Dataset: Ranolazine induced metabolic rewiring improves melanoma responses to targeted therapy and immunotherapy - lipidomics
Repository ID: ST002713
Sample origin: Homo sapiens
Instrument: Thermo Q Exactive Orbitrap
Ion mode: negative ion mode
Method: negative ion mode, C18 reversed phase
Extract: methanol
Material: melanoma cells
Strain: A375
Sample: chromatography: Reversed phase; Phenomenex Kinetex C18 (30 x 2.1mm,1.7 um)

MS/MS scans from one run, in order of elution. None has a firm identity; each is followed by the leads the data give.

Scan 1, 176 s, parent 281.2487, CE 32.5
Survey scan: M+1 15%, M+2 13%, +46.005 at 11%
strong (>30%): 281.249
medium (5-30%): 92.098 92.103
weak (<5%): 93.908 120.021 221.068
Best ion formula, uncertain: C18H33O2-. Possibly formed in the source.

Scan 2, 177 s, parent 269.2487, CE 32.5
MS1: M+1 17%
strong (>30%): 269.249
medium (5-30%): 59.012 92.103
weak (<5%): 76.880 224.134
Best ion formula, uncertain: C17H33O2-. Possibly formed in the source.

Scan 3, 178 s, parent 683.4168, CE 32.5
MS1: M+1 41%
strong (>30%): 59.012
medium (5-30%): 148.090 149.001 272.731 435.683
Best ion formula, uncertain: C40H59O9-. A better scan would help confirm this.

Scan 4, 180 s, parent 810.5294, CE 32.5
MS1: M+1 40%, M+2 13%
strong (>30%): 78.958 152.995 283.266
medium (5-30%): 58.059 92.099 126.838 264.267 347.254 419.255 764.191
Best ion formula, uncertain: C44H77NO10P-. A better scan would help confirm this.

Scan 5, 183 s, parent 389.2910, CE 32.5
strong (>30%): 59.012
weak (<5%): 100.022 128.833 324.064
Best ion formula, uncertain: C21H41O6-. The spectrum may be mixed.

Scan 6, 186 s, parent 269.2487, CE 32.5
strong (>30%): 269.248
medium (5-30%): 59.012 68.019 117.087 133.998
Best ion formula, uncertain: C17H33O2-. The spectrum may be mixed.

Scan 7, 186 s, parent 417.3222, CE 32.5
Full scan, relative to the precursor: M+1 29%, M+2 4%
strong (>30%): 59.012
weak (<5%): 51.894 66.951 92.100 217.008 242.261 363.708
Best ion formula, uncertain: C23H45O6-. A better scan would help confirm this.

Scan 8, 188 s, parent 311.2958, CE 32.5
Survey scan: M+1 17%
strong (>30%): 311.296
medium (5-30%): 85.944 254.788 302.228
Best ion formula, uncertain: C20H39O2-.
